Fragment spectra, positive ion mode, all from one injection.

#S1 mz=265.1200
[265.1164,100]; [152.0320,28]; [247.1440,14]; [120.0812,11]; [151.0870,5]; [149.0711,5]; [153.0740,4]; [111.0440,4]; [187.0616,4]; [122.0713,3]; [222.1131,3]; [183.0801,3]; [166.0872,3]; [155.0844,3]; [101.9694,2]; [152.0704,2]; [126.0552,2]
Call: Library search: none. No confident formula. Mass differences fit HNCO to 222.1131. Low-mass fragments fit 166.0872 C9H12NO2+, 151.0870 C8H11N2O+, 126.0552 C6H8NO2+, 122.0713 C6H8N3+, 120.0812 C8H10N+. Possible markers: 120.0812 (phenylalanine immonium). RT 5.4 min.

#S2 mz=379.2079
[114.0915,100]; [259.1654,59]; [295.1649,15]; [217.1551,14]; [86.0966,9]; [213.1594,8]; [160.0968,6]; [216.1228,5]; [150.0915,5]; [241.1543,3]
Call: Ion C16H31N2O8+, likely [M+H]+ of C16H30N2O8; structure open. Estimated probability 0.76. RT 5.5 min.

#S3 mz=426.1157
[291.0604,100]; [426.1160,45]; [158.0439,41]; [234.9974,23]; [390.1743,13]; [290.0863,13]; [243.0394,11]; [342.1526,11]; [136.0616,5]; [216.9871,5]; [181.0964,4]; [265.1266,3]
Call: Ion C14H22N5NaO7P+, likely [M+Na]+ of C14H22N5O7P; structure open. Likely class: Purine nucleotides. Estimated probability 0.96. RT 5.4 min.
Structure candidates for C14H22N5O7P [M+Na]+, most likely first: B-Factor, CCCCOP(=O)(O)OC1C(CO)OC(n2cnc3c(N)ncnc32)C1O (30%) | CCCCOP(=O)(O)OC1C(O)C(CO)OC1n1cnc2c(N)ncnc21 (in silico) (4%) | none of these (66%)

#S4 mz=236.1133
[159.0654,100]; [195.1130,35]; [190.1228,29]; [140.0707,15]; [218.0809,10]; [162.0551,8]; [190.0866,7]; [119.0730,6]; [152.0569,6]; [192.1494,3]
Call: Likely triacetin, CC(=O)OCC(COC(C)=O)OC(C)=O (C9H14O6, [M+NH4]+). A better scan would help confirm this. Estimated probability 0.76. RT 5.4 min.
Structure candidates for C9H14O6 [M+NH4]+, most likely first: triacetin, CC(=O)OCC(COC(C)=O)OC(C)=O (76%) | 1,1-diacetyloxypropan-2-yl acetate, CC(=O)OC(C)C(OC(C)=O)OC(C)=O (4%) | none of these (20%)

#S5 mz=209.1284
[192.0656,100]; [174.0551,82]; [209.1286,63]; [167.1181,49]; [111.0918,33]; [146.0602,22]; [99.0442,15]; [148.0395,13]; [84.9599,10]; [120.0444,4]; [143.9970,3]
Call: The ion is C11H17N2O2+. A better scan would help confirm this. Much of the strong signal is not assigned to this ion. RT 5.4 min.

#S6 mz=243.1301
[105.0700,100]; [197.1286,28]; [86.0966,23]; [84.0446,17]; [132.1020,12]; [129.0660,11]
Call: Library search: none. No confident formula. Low-mass fragments fit 86.0966 C5H12N+. Possible markers: 86.0966 (leucine or isoleucine immonium). RT 5.5 min.

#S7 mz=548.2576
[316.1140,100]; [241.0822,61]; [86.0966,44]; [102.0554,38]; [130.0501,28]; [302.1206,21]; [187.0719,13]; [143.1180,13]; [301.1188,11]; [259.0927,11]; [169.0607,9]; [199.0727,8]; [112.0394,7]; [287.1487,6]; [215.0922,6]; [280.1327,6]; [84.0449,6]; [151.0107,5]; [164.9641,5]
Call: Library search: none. No confident formula. Low-mass fragments fit 169.0607 C7H9N2O3+, 130.0501 C5H8NO3+, 112.0394 C5H6NO2+, 102.0554 C4H8NO2+, 86.0966 C5H12N+. Possible markers: 86.0966 (leucine or isoleucine immonium). RT 5.4 min.

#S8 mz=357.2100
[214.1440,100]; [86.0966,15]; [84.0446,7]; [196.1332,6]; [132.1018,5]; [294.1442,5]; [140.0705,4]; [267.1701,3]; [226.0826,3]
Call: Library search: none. No confident formula. Low-mass fragments fit 86.0966 C5H12N+, 84.0446 C4H6NO+. Possible markers: 86.0966 (leucine or isoleucine immonium). RT 5.4 min.

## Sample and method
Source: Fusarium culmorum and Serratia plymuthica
Instrument: Q-Exactive
Preparation in this study: Extracts from PDA agar plates; untargeted LC-MS/MS on a Q-Exactive.
Study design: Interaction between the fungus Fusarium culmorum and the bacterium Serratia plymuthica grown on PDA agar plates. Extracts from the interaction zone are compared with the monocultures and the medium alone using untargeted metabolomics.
Treatment: co-culture interaction zone
Medium: PDA agar
Title: Fusarium - Serratia Interaction
Keywords: Fusarium, Serratia, Microbial Interaction, Non-targted Metabolomics
